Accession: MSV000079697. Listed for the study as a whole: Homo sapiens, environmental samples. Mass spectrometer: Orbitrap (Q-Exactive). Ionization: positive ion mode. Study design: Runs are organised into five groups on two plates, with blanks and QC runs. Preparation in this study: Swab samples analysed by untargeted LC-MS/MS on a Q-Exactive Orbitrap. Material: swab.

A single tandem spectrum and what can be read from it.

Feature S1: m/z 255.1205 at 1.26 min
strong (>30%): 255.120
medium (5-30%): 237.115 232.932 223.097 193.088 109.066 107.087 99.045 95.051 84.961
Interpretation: Tentative composition C11H20NaO5+. The call may need more than this one scan.
